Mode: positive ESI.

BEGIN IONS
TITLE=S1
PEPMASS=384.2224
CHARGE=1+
87.044 12 C4H7O2+
103.039 100 C4H7O3+
114.066 18
133.101 12 C10H13+
147.065 15 C6H11O4+
199.148 21 C15H19+
235.117 30 C10H19O6+
251.179 14
263.149 12 C12H23O6+
286.216 15
END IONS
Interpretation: Ion formula probably C16H34NO9+. Estimated probability 0.63. Eluted at 151 s.
Structure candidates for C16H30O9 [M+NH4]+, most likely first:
  CCOC(=O)COCCOCCOCCOCCOCC(=O)OCC: 22%
  CC(C)(C)OC(=O)COCCOCCOCCOCCOCC(=O)O: 8%
  other: 70%

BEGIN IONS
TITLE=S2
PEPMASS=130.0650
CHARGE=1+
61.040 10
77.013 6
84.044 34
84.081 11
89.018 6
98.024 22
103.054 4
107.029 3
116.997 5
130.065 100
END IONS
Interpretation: Composition C9H8N+; not identified further. May be an in-source fragment. Eluted at 152 s.

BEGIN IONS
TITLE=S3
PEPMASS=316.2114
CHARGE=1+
60.081 11 C3H10N+
85.028 36 C4H5O2+
109.101 100 C8H13+
127.112 8 C8H15O+
137.096 9 C9H13O+
144.102 4
155.107 9 C9H15O2+
173.117 15 C9H17O3+
257.138 4 C13H21O5+
316.211 54 C16H30NO5+ precursor
END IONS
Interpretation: Tentatively the lipid CAR 9:1;O (C16H29NO5, [M+H]+). Estimated probability 0.69. Eluted at 153 s.

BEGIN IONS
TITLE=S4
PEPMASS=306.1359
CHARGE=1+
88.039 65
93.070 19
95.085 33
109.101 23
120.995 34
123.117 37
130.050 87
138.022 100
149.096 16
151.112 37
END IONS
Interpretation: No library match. Formula candidates: C13H24NO5S+ 0.65. If right, neutral C13H23NO5S, [M+H]+. Assuming C13H24NO5S+: assigned ions: 151.112 C10H15O+, 149.096 C10H13O+, 138.022 C3H8NO3S+, 130.050 C5H8NO3+, 123.117 C9H15+, 120.995 C3H5O3S+, 109.101 C8H13+, 95.085 C7H11+, 93.070 C7H9+, 88.039 C3H6NO2+. Eluted at 153 s.

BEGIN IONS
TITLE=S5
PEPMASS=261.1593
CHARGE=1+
60.081 34 C3H10N+ protonated trimethylamine
85.028 9 C4H5O2+
125.060 11 C7H9O2+
160.076 73 C10H10NO+
161.096 9 C11H13O+
189.091 8 C12H13O2+
202.086 100 C12H12NO2+
203.089 6
207.101 8
225.112 16
END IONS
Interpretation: Likely COC(=O)C(Cc1c[nH]c2ccccc12)[N+](C)(C)C (C15H21N2O2, [M]+). Estimated probability 0.72. Eluted at 153 s.
Structure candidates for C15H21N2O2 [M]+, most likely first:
  COC(=O)C(Cc1c[nH]c2ccccc12)[N+](C)(C)C: 72%
  other: 28%

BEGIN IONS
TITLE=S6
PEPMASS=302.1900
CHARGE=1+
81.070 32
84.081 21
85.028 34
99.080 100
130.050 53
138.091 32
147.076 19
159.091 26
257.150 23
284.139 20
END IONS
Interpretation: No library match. No confident formula. Small ions: 138.091 C8H12NO+, 99.080 C6H11O+, 85.028 C4H5O2+, 84.081 C5H10N+, 81.070 C6H9+. Often a marker: 84.081 (lysine or pipecolate immonium); isomers are possible. Eluted at 153 s.

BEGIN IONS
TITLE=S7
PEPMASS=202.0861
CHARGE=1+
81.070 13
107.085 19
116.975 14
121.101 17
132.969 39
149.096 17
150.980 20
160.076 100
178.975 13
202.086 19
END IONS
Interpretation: Ion formula probably C12H12NO2+. Eluted at 153 s.

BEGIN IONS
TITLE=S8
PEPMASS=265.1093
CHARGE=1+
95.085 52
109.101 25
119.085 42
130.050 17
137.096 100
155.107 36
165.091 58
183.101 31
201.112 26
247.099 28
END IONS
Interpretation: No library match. Formula candidates: C11H21O5S+ 0.81; C14H18ClN2O+ 0.11. If right, neutral C11H20O5S, [M+H]+. Assuming C11H21O5S+: fragments: 247.099 C11H19O4S+, 201.112 C10H17O4+, 183.101 C10H15O3+, 165.091 C10H13O2+, 155.107 C9H15O2+, 137.096 C9H13O+, 119.085 C9H11+, 109.101 C8H13+, 95.085 C7H11+. Precursor loses H2O to 247.099. Eluted at 155 s.

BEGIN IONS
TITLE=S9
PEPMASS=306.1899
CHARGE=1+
85.028 14 C4H5O2+
88.039 15 C3H6NO2+
107.085 13 C8H11+
114.066 100
123.053 28
130.050 23 C5H8NO3+
133.101 12 C10H13+
225.112 13 C12H17O4+
243.122 13 C12H19O5+
288.083 27
END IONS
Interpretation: Ion formula probably C14H28NO6+. Another ion of the same compound would help confirm this. Estimated probability 0.62. Eluted at 155 s.

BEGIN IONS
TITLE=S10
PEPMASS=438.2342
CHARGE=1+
98.096 29 C6H12N+
110.071 29 C5H8N3+
136.087 34 C7H10N3+
164.118 9 C9H14N3+
176.118 8 C10H14N3+
220.108 100 C11H14N3O2+
235.155 61 C12H19N4O+
263.150 22
295.176 13 C14H23N4O3+
394.245 14 C19H32N5O4+
END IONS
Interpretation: Ion C20H32N5O6+, likely [2M+NH4]+ of C10H14N2O3; structure open. Another ion of the same compound would help confirm this. Estimated probability 0.81. Eluted at 156 s.

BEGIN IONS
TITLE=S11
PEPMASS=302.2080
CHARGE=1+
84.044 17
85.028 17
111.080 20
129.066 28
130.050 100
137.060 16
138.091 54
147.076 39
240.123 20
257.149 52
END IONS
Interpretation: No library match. No confident formula. Precursor loses C2H7N to 257.149. Small ions: 147.076 C5H11N2O3+, 138.091 C8H12NO+, 130.050 C5H8NO3+, 129.066 C5H9N2O2+, 111.080 C7H11O+, 85.028 C4H5O2+, 84.044 C4H6NO+. Often a marker: 84.044 (glutamate or glutamine fragment); isomers are possible. Eluted at 156 s.

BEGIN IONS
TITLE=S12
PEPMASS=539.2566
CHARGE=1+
109.065 4 C7H9O+
129.066 5 C5H9N2O2+
130.050 15 C5H8NO3+
137.060 6 C8H9O2+
147.076 6 C5H11N2O3+
257.150 8 C12H21N2O4+
279.131 37 C12H20N2NaO4+
280.134 5
283.115 100
284.118 6
END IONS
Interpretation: Ion C24H40N2NaO10+, likely [M+Na]+ of C24H40N2O10; structure open. Estimated probability 0.76. Eluted at 157 s.

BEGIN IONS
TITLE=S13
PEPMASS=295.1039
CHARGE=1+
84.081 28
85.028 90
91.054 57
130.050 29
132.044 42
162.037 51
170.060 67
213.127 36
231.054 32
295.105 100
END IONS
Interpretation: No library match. No confident formula. Small ions: 130.050 C5H8NO3+, 91.054 C7H7+, 85.028 C4H5O2+, 84.081 C5H10N+. Often a marker: 91.054 (benzyl or tropylium), 84.081 (lysine or pipecolate immonium); isomers are possible. Eluted at 157 s.

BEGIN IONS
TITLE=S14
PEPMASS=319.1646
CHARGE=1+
60.081 15 C3H10N+ protonated trimethylamine
85.028 100 C4H5O2+ acylcarnitine marker
130.065 63 C9H8N+ indolylmethyl (quinolinium)
137.060 3
139.112 4
144.102 6 C7H14NO2+
176.070 23 C10H10NO2+
241.143 4 C13H21O4+
260.091 10 C14H14NO4+
319.165 52 C17H23N2O4+ precursor
END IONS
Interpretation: Likely C[N+](C)(C)CC(CC(=O)[O-])OC(=O)Cc1c[nH]c2ccccc12 (C17H22N2O4, [M+H]+). Estimated probability 0.72. Eluted at 157 s.
Structure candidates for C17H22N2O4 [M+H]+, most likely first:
  C[N+](C)(C)CC(CC(=O)[O-])OC(=O)Cc1c[nH]c2ccccc12: 72%
  other: 28%

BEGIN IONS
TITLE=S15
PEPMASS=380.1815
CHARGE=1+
72.081 46 C4H10N+
95.085 17 C7H11+
120.081 22 C8H10N+
123.080 11 C8H11O+
141.091 42 C8H13O2+
151.075 66 C9H11O2+
166.086 19 C9H12NO2+
169.086 24 C9H13O3+
187.108 100 C8H15N2O3+
215.103 18 C9H15N2O4+
END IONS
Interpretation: Tentatively Asp-Val-Phe, CC(C)C(NC(=O)C(N)CC(=O)O)C(=O)NC(Cc1ccccc1)C(=O)O or a related isomer (C18H25N3O6, [M+H]+). Estimated probability 0.52. Eluted at 157 s.
Structure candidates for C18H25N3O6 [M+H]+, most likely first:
  Asp-Val-Phe, CC(C)C(NC(=O)C(N)CC(=O)O)C(=O)NC(Cc1ccccc1)C(=O)O: 29%
  other: 71%

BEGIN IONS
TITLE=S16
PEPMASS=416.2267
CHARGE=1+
73.029 10 C3H5O2+
89.060 11 C4H9O2+
99.044 100 C5H7O2+
117.054 14 C5H9O3+
123.117 9 C9H15+
133.086 5 C6H13O3+
161.081 6 C7H13O4+
202.107 20 C9H16NO4+
216.123 11 C10H18NO4+
416.227 10 C20H34NO8+ precursor
END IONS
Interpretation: Ion formula probably C20H34NO8+. Estimated probability 0.56. Eluted at 158 s.

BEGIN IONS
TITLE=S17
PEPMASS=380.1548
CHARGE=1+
72.081 32
95.085 23 C7H11+
120.081 16
123.080 13 C8H11O+
141.091 59 C8H13O2+
151.075 100 C9H11O2+
166.086 14 C9H12NO2+
169.086 36 C9H13O3+
187.109 74
215.103 16
END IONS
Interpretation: Ion formula probably C15H26NO10+. Estimated probability 0.82. Eluted at 159 s.

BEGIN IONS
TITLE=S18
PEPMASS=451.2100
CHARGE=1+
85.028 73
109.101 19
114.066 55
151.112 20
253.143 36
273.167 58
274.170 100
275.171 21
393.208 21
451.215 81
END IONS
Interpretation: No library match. No confident formula. Small ions: 151.112 C10H15O+, 114.066 C4H8N3O+, 109.101 C8H13+, 85.028 C4H5O2+. Eluted at 159 s.

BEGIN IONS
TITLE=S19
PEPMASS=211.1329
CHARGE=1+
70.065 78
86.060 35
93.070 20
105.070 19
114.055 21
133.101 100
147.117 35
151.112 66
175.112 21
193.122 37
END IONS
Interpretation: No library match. No confident formula. Precursor loses H2O to 193.122, 2 H2O to 175.112, C2H4O2 to 151.112, CH2O2 + H2O to 147.117. Small ions: 151.112 C10H15O+, 147.117 C11H15+, 133.101 C10H13+, 105.070 C8H9+, 93.070 C7H9+. Eluted at 160 s.

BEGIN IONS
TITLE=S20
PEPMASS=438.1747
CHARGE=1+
76.040 18 C2H6NO2+
85.065 17 C5H9O+
95.085 17 C7H11+
171.080 33 C12H11O+
183.117 71 C14H15+
203.081 20
220.108 30
226.123 24 C15H16NO+
244.133 64 C15H18NO2+
262.143 100 C15H20NO3+
END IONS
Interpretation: Ion C21H28NO9+, likely [M+H]+ of C21H27NO9; structure open. Class: Organooxygen compounds. Estimated probability 0.80. Eluted at 160 s.

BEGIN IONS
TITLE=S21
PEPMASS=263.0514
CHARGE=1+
76.022 12 C2H6NS+
84.044 13 C4H6NO+
88.039 26 C3H6NO2+
100.021 14 C4H6NS+
118.032 10 C4H8NOS+
122.027 100 C3H8NO2S+
130.050 45 C5H8NO3+
134.009 34 C4H8NS2+
146.027 8 C5H8NO2S+
164.037 28 C5H10NO3S+
END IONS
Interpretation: Likely N-Acetyl-S-(N-allylthiocarbamoyl)-cysteine, C=CCNC(=S)SCC(NC(C)=O)C(=O)O (C9H14N2O3S2, [M+H]+). Class: Carboxylic acids and derivatives. Estimated probability 0.74. Eluted at 160 s.
Structure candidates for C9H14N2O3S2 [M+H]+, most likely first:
  N-Acetyl-S-(N-allylthiocarbamoyl)-cysteine, C=CCNC(=S)SCC(NC(C)=O)C(=O)O: 74%
  other: 26%

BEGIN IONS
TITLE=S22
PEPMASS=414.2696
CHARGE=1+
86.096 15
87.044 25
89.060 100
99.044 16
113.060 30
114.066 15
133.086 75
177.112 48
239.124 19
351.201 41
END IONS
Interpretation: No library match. Formula candidates: C18H40NO9+ 0.79. Assuming C18H40NO9+: assigned ions: 351.201 C16H31O8+, 177.112 C8H17O4+, 133.086 C6H13O3+, 113.060 C6H9O2+, 99.044 C5H7O2+, 89.060 C4H9O2+, 87.044 C4H7O2+. Eluted at 161 s.

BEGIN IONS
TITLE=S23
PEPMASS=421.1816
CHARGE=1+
61.040 100
85.028 98 C4H5O2+
93.070 21 C7H9+
121.101 40 C9H13+
133.101 20 C10H13+
139.112 36 C9H15O+
149.096 15 C10H13O+
167.106 35 C10H15O2+
193.159 12 C13H21O+
241.143 49 C13H21O4+
END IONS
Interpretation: Ion formula probably C17H29N2O10+. Another ion of the same compound would help confirm this. Estimated probability 0.69. Eluted at 161 s.

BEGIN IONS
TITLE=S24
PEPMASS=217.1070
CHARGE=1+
79.054 22 C6H7+
85.028 33 C4H5O2+
93.070 46 C7H9+
107.049 97 C7H7O+
120.065 23
121.101 34 C9H13+
135.080 34 C9H11O+
153.091 37 C9H13O2+
162.112 100
199.096 26 C10H15O4+
END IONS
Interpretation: Ion C10H17O5+, likely [M+H]+ of C10H16O5; structure open. Estimated probability 0.87. Eluted at 162 s.

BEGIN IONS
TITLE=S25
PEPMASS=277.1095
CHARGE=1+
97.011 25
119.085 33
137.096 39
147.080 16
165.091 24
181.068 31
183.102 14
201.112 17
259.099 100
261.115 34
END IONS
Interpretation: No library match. Formula candidates: C15H18ClN2O+ 0.68; C12H21O5S+ 0.32. If right, neutral C15H17ClN2O, [M+H]+. Assuming C15H18ClN2O+: peaks explained: 259.099 C15H16ClN2+, 147.080 C10H11O+, 137.096 C9H13O+, 119.085 C9H11+. Precursor loses H2O to 259.099. Eluted at 162 s.

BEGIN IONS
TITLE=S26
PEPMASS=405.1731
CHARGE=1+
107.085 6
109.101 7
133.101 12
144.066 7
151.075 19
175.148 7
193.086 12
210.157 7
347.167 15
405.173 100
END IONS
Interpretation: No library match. Formula candidates: C20H23F2N4O3+ 0.77. If right, neutral C20H22F2N4O3, [M+H]+. Assuming C20H23F2N4O3+: fragment formulas: 347.167 C18H21F2N4O+, 193.086 C11H13O3+, 151.075 C9H11O2+, 144.066 C6H10NO3+, 133.101 C10H13+, 109.101 C8H13+, 107.085 C8H11+. Eluted at 163 s.

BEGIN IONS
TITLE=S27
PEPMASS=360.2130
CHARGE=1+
70.065 7 C4H8N+
86.096 69 C5H12N+
91.054 10 C7H7+
131.085 12 C10H11+
132.102 7 C6H14NO2+
141.018 7 C6H5O4+
149.096 17 C10H13O+
155.118 11 C8H15N2O+
201.123 100 C9H17N2O3+
229.118 12 C10H17N2O4+
END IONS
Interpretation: Tentatively Asp-Ile-Ile, CCC(C)C(NC(=O)C(NC(=O)C(N)CC(=O)O)C(C)CC)C(=O)O or a related isomer (C16H29N3O6, [M+H]+). Estimated probability 0.51. Eluted at 165 s.

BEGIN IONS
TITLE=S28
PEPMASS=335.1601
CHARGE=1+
60.081 14 C3H10N+
85.028 100 C4H5O2+
95.085 5 C7H11+
125.023 59 C6H5O3+
144.102 9 C7H14NO2+
192.065 30 C10H10NO3+
209.044 48 C10H9O5+
227.055 8
276.086 18 C14H14NO5+
335.160 60 C17H23N2O5+ precursor
END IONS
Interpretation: Ion C17H23N2O5+, likely [M+H]+ of C17H22N2O5; structure open. Estimated probability 0.75. Eluted at 166 s.

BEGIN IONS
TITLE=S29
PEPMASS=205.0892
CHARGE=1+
67.055 8 C5H7+
81.070 94 C6H9+
84.960 11
95.085 100 C7H11+
99.080 14 C6H11O+
123.080 62 C8H11O+
141.091 10 C8H13O2+
160.076 18
163.003 16
205.087 8 C9H17O3S+ precursor
END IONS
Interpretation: Ion formula probably C9H17O3S+. Estimated probability 0.51. Eluted at 167 s.

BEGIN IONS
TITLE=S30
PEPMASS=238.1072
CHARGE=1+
120.081 100 C8H10N+
121.084 3
131.049 3
132.052 6
150.091 32 C9H12NO+
164.071 29 C9H10NO2+
166.086 7 C9H12NO2+
179.070 9 C10H11O3+
192.102 34 C11H14NO2+
196.097 4
END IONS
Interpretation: Ion C12H16NO4+, likely [M+H]+ of C12H15NO4; structure open. Class: Carboxylic acids and derivatives. Estimated probability 0.96. Eluted at 167 s.
Structure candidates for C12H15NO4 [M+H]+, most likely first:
  N-lactoyl-phenylalanine, CC(O)C(=O)NC(Cc1ccccc1)C(=O)O: 21%
  other: 79%

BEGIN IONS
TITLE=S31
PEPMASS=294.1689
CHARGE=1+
60.081 9 C3H10N+
84.081 28 C5H10N+
85.028 100 C4H5O2+
102.091 56 C5H12NO+
105.070 17 C8H9+
114.066 27
149.060 9 C9H9O2+
196.094 9
235.096 10 C13H15O4+
294.170 68 C16H24NO4+ precursor
END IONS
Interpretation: Ion formula probably C16H24NO4+. This scan alone may not settle the call. Estimated probability 0.86. Eluted at 168 s.

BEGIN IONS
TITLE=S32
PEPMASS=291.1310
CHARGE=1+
102.091 40 C5H12NO+
103.058 37
122.027 31
130.065 47 C9H8N+
159.092 45 C10H11N2+
162.022 32
188.070 33 C11H10NO2+
227.081 41
245.092 53
291.131 100 C13H20N2NaO4+ precursor
END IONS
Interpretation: Ion C13H20N2NaO4+, likely [M+Na]+ of C13H20N2O4; structure open. Class: Carboxylic acids and derivatives. This scan alone may not settle the call. Estimated probability 0.85. Eluted at 169 s.

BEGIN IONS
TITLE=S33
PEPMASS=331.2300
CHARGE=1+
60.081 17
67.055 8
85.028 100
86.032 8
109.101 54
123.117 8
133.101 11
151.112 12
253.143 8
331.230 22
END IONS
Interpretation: Tentatively the lipid CAR 10:1;O (C17H31NO5, [M+H]+). The selected precursor is its M+1 isotope peak. Estimated probability 0.65. Eluted at 170 s.

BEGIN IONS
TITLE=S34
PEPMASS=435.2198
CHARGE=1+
60.081 16
85.028 100 C4H5O2+
86.032 18
102.091 17
144.102 12
199.133 17 C11H19O3+
253.143 15
254.147 20
297.122 15
435.221 77 C18H36NaO10+ precursor
END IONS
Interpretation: Ion C18H36NaO10+, likely [M+Na]+ of C18H36O10; structure open. Another ion of the same compound would help confirm this. Estimated probability 0.87. Eluted at 170 s.

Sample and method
Organism: Homo sapiens
Acquired on: Q Exactive
Preparation in this study: Urine analyzed by C18 reversed-phase UHPLC on a Q Exactive mass spectrometer in positive ionization mode.
Run details: clinical group: type 1 diabetes; method: C18 RP-UHPLC positive mode, Q Exactive; material: urine
Title: SEED Grants - - Urine
